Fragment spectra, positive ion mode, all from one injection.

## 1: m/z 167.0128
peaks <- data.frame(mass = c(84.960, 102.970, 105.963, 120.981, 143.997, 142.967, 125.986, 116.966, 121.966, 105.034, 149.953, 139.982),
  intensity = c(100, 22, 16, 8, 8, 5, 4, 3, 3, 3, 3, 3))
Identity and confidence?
Reads as inorganic or metal-containing ion. Confidence 0.80. Observed at 7 s.

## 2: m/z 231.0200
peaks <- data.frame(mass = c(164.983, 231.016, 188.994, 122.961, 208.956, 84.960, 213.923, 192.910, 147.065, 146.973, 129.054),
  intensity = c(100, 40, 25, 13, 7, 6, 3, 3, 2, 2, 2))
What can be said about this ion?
Reads as inorganic or metal-containing ion. Confidence 0.80. Observed at 7 s.

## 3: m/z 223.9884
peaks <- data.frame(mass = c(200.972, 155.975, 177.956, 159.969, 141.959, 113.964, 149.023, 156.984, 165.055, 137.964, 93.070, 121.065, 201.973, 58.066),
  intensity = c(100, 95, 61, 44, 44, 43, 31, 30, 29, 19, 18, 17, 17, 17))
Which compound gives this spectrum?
Reads as inorganic or metal-containing ion. Confidence 0.80. Observed at 9 s.

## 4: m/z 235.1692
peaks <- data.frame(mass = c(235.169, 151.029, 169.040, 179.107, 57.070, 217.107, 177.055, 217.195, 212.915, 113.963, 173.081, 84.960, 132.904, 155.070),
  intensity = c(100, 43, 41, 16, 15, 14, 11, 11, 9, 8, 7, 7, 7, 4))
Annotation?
Likely formula C15H22O2 ([M+H]+, ion C15H23O2+). Observed at 9 s.

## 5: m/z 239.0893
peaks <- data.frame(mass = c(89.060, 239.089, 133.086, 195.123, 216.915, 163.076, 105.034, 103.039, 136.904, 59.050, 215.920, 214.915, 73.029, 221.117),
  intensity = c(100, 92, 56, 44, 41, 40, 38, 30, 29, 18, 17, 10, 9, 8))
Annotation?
[M+Na]+ of C10H16O5; best candidate, uncertain: Lactone G (AA-DEG), O=C1CCCCC(=O)OCCOCCO1. This ion alone may not settle the call. Confidence 0.58. Observed at 10 s.
Peak formulas, by exact mass: 59.050 C3H7O+ | 73.029 C3H5O2+ | 89.060 C4H9O2+ | 103.039 C4H7O3+ | 105.034 C7H5O+ | 133.086 C6H13O3+ | 163.076 C10H11O2+ loss of H5NaO3 | 239.089 C10H16NaO5+ precursor

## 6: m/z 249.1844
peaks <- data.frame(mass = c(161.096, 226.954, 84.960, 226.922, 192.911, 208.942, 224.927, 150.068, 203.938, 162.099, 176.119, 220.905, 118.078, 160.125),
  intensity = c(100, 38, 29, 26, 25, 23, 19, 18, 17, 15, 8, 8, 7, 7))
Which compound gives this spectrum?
Likely formula C16H24O2 ([M+H]+, ion C16H25O2+). Much of the strong signal is not assigned to this ion. Observed at 10 s.

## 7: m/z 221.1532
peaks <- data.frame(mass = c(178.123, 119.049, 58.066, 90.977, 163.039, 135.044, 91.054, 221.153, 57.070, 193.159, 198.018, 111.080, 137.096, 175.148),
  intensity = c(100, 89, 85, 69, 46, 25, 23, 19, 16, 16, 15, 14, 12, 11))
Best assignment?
Likely formula C14H20O2 ([M+H]+, ion C14H21O2+). Much of the strong signal is not assigned to this ion. Observed at 12 s.

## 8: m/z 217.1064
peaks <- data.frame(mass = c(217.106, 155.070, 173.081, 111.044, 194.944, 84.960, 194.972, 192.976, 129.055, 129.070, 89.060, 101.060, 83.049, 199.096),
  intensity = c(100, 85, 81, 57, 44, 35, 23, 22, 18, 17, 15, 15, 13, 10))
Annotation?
[M+H]+ of C10H16O5; a weak lead is Lactone G (AA-DEG), O=C1CCCCC(=O)OCCOCCO1 or something close to it. Confidence 0.59. Observed at 13 s.
Structure candidates for C10H16O5 [M+H]+, most likely first: Lactone G (AA-DEG), O=C1CCCCC(=O)OCCOCCO1 (0.30) | none of these (0.70)
Peak formulas, by exact mass: 83.049 C5H7O+ | 89.060 C4H9O2+ | 101.060 C5H9O2+ | 111.044 C6H7O2+ | 129.055 C6H9O3+ loss of C4H8O2 | 155.070 C8H11O3+ loss of C2H6O2 | 173.081 C8H13O4+ loss of C2H4O | 199.096 C10H15O4+ loss of H2O | 217.106 C10H17O5+ precursor

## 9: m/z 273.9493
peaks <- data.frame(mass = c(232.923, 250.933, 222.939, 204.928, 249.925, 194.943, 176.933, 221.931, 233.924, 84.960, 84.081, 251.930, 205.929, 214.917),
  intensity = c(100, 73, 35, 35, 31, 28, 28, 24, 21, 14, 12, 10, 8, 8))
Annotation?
Reads as inorganic or metal-containing ion. Confidence 0.80. Observed at 13 s.

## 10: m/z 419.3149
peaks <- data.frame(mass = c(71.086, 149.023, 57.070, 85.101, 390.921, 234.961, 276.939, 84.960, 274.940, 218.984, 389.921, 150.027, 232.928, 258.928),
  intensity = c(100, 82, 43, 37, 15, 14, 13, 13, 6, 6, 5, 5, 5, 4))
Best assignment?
Likely formula C26H42O4 ([M+H]+, ion C26H43O4+). This scan alone may not settle the call. Confidence 0.84. Observed at 14 s.
Structure candidates for C26H42O4 [M+H]+, most likely first: Maxacalcitol, C=C1C(=CC=C2CCCC3(C)C2CCC3C(C)OCCC(C)(C)O)CC(O)CC1O (0.21) | Diisononyl phthalate, CC(C)CCCCCCOC(=O)c1ccccc1C(=O)OCCCCCCC(C)C (0.07) | Octyl decyl phthalate, CCCCCCCCCCOC(=O)c1ccccc1C(=O)OCCCCCCCC (0.07) | none of these (0.65)
Peak formulas, by exact mass: 57.070 C4H9+ | 71.086 C5H11+ | 85.101 C6H13+ | 149.023 C8H5O3+

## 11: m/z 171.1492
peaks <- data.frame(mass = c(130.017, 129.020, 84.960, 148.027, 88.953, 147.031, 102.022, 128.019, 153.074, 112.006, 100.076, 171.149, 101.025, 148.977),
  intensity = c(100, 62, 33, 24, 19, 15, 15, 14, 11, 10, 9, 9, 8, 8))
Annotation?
Tentative composition C9H19N2O+. This scan alone may not settle the call. Much of the strong signal is not assigned to this ion. Observed at 14 s.

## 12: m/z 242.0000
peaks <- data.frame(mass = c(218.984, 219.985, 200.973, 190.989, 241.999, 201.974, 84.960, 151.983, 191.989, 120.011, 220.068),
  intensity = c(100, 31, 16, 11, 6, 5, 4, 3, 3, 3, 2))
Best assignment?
Reads as inorganic or metal-containing ion. Confidence 0.80. Observed at 15 s.

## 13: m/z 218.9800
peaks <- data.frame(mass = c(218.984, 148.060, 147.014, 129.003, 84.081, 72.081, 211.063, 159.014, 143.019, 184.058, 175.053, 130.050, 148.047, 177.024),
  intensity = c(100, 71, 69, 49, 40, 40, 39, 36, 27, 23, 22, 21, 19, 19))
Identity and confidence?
Reads as inorganic or metal-containing ion. This scan alone may not settle the call. Confidence 0.77. Observed at 15 s.

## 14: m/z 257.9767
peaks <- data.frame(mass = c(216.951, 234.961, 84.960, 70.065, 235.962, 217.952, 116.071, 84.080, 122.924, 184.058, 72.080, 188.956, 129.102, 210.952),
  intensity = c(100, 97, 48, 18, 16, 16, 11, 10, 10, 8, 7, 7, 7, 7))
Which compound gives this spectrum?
Reads as inorganic or metal-containing ion. Confidence 0.80. Observed at 16 s.

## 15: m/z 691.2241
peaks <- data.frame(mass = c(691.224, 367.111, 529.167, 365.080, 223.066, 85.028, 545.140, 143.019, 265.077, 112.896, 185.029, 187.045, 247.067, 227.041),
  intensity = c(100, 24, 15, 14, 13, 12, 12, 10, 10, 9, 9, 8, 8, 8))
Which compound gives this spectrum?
Likely formula C24H44O21 ([M+Na]+, ion C24H44NaO21+). This scan alone may not settle the call. Confidence 0.85. Observed at 16 s.
Structure candidates for C24H44O21 [M+Na]+, most likely first: OCC(O)C(O)C(OC1(CO)OC(COC2OC(CO)C(O)C(O)C2O)C(O)C1O)C(O)COC1OC(CO)C(O)C(O)C1O (0.04) | OCC(O)C(OC1(CO)OC(COC2OC(CO)C(O)C(O)C2O)C(O)C1O)C(O)C(O)COC1OC(CO)C(O)C(O)C1O (0.03) | OCC(O)C(O)C(O)C(O)COC1OC(C(CO)OC2OC(C(CO)OC3OC(C(O)CO)C(O)C3O)C(O)C2O)C(O)C1O (0.03) | none of these (0.90)
Peak formulas, by exact mass: 85.028 C4H5O2+ | 143.019 C2H7O7+ | 185.029 C4H9O8+ | 187.045 C4H11O8+ | 227.041 C6H11O9+ | 247.067 C6H15O10+ | 367.111 C10H23O14+ | 691.224 C24H44NaO21+ precursor

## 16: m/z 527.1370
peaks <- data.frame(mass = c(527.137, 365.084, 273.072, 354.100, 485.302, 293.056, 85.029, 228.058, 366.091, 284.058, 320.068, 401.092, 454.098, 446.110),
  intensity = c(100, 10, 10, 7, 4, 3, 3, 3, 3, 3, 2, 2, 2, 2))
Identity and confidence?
Neutral losses: C6H10O5 to 365.084. Fragments with one fitting formula: 85.029 C4H5O2+. Observed at 17 s.

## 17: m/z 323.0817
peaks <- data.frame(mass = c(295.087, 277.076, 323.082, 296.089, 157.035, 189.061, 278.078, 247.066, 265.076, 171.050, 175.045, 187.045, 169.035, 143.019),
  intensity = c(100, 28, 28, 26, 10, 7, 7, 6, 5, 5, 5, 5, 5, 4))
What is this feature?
Formula candidates: C9H15N4O9+ (86% of fragment height). Neutral losses: CO to 295.087, CH2O2 to 277.076. Observed at 17 s.

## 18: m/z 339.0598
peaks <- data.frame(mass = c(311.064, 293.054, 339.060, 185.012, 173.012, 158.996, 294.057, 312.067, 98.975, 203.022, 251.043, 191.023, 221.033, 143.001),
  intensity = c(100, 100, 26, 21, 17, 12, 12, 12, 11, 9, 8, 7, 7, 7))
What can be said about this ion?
Reads as metal adduct ion. Confidence 0.72. Observed at 17 s.

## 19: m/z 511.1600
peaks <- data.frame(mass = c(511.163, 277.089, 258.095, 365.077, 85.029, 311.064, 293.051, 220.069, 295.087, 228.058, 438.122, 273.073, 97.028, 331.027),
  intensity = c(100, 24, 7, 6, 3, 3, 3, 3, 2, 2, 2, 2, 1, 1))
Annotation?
Tentative composition C18H32NaO15+. Confidence 0.60. Observed at 18 s.
Peak formulas, by exact mass: 85.029 C4H5O2+ | 97.028 C5H5O2+ | 277.089 C9H18NaO8+ | 293.051 C10H13O10+ | 511.163 C18H32NaO15+ precursor

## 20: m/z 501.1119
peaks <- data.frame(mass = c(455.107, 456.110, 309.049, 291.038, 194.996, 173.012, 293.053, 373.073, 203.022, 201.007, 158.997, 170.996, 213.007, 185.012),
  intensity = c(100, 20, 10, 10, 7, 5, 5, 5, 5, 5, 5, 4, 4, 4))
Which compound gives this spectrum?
Reads as metal adduct ion. Confidence 0.56. Observed at 18 s.

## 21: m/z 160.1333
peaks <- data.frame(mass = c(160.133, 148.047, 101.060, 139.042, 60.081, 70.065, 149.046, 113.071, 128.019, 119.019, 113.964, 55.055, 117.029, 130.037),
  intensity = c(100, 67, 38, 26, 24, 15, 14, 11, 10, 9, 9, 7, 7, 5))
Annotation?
Tentative composition C8H18NO2+. This scan alone may not settle the call. Observed at 18 s.

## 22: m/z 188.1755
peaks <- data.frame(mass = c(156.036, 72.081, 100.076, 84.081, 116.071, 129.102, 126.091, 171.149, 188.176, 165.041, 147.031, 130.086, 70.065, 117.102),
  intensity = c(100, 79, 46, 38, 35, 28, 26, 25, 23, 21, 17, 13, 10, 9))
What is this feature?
[M+H]+ of C9H21N3O; best candidate, uncertain: N1-Acetylspermidine, CC(=O)NCCCNCCCCN. Class: Carboximidic acids and derivatives. Confidence 0.57. Observed at 19 s.
Structure candidates for C9H21N3O [M+H]+, most likely first: N1-Acetylspermidine, CC(=O)NCCCNCCCCN (0.57) | N8-Acetylspermidine, CC(=O)NCCCCNCCCN (0.05) | none of these (0.38)
Peak formulas, by exact mass: 70.065 C4H8N+ | 72.081 C4H10N+ | 84.081 C5H10N+ | 100.076 C5H10NO+ loss of C4H12N2 | 117.102 C5H13N2O+ loss of C4H9N | 129.102 C6H13N2O+ loss of C3H9N | 171.149 C9H19N2O+ loss of NH3 | 188.176 C9H22N3O+ precursor

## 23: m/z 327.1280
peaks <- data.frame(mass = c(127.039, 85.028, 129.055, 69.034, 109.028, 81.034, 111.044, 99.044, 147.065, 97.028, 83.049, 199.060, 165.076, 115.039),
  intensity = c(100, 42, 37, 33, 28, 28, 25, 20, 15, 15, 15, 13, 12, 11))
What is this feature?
Ion formula C12H23O10+; adduct and structure open. Confidence 1.00. Observed at 20 s.
Structure candidates for C12H24O11 [M+H-H2O]+, most likely first: maltitol, OCC(O)C(O)C(OC1OC(CO)C(O)C(O)C1O)C(O)CO (0.28) | alpha-Galf-(1->2)-Gal-OH, OCC(O)C(O)C(O)C(CO)OC1OC(C(O)CO)C(O)C1O (0.03) | none of these (0.69)
Peak formulas, by exact mass: 69.034 C4H5O+ | 81.034 C5H5O+ | 83.049 C5H7O+ | 85.028 C4H5O2+ | 97.028 C5H5O2+ | 99.044 C5H7O2+ | 109.028 C6H5O2+ | 111.044 C6H7O2+ | 115.039 C5H7O3+ | 127.039 C6H7O3+ | 129.055 C6H9O3+ | 147.065 C6H11O4+ | 165.076 C6H13O5+ | 199.060 C9H11O5+

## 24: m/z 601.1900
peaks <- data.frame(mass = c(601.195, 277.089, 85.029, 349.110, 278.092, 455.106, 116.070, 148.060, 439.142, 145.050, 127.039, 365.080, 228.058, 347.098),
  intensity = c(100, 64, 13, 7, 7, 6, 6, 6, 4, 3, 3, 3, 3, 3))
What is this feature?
Tentative composition C21H38NaO18+. This scan alone may not settle the call. Confidence 0.52. Observed at 20 s.
Peak formulas, by exact mass: 85.029 C4H5O2+ | 127.039 C6H7O3+ | 145.050 C6H9O4+ | 277.089 C9H18NaO8+ | 349.110 C12H22NaO10+ | 439.142 C15H28NaO13+ | 601.195 C21H38NaO18+ precursor

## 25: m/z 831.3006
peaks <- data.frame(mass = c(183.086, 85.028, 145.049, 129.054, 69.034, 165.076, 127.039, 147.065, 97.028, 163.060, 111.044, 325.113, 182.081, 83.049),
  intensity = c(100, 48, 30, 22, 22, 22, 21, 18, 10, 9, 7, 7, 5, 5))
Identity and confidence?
Likely formula C30H54O26 ([M+H]+, ion C30H55O26+). Confidence 0.74. Observed at 21 s.
Peak formulas, by exact mass: 69.034 C4H5O+ | 83.049 C5H7O+ | 85.028 C4H5O2+ | 97.028 C5H5O2+ | 111.044 C6H7O2+ | 127.039 C6H7O3+ | 129.054 C6H9O3+ | 145.049 C6H9O4+ | 147.065 C6H11O4+ | 163.060 C6H11O5+ | 165.076 C6H13O5+ | 183.086 C6H15O6+ | 325.113 C12H21O10+

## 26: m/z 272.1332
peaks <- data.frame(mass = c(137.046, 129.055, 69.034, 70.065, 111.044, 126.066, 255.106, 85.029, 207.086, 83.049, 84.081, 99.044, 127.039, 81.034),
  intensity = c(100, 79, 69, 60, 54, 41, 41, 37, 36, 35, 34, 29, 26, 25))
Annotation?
Ion formula C9H22NO8+; adduct and structure open. Confidence 1.00. Observed at 22 s.
Peak formulas, by exact mass: 69.034 C4H5O+ | 81.034 C5H5O+ | 83.049 C5H7O+ | 85.029 C4H5O2+ | 99.044 C5H7O2+ | 111.044 C6H7O2+ | 127.039 C6H7O3+ | 129.055 C6H9O3+ | 207.086 C8H15O6+ loss of CH7NO2 | 255.106 C9H19O8+ loss of NH3

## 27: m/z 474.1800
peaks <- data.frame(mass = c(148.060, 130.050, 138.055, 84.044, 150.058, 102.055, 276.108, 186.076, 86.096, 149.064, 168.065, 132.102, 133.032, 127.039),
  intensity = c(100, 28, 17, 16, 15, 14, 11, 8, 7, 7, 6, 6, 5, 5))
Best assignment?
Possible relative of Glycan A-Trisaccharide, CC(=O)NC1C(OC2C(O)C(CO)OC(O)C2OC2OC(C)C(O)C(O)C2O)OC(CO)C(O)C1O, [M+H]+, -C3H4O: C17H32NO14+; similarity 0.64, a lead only. Formula candidates: C21H32NO9S+ (97% of fragment height). Fragments with one fitting formula: 130.050 C5H8NO3+, 102.055 C4H8NO2+, 86.096 C5H12N+, 84.044 C4H6NO+. Often a marker: 84.044 (glutamate or glutamine fragment); isomers are possible. Observed at 22 s.

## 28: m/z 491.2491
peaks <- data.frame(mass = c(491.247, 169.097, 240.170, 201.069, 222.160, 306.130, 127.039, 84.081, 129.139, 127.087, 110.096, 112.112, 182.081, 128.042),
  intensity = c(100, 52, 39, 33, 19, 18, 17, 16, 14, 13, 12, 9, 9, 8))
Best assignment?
Fragments with one fitting formula: 129.139 C7H17N2+, 112.112 C7H14N+, 110.096 C7H12N+, 84.081 C5H10N+. Often a marker: 84.081 (lysine or pipecolate immonium); isomers are possible. Observed at 22 s.

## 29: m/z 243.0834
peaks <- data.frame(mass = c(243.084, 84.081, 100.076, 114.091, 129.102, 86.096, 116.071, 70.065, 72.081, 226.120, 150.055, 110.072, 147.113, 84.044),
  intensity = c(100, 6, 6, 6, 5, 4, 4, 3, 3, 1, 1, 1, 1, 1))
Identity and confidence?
Fragments with one fitting formula: 84.081 C5H10N+, 84.044 C4H6NO+. Often a marker: 84.081 (lysine or pipecolate immonium); isomers are possible. Observed at 24 s.

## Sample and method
Source: Rattus norvegicus
MS platform: Q Exactive
Study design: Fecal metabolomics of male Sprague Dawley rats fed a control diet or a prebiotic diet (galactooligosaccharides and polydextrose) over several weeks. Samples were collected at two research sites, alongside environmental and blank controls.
Material: feces
Data set: ONR RatStudy
Accession: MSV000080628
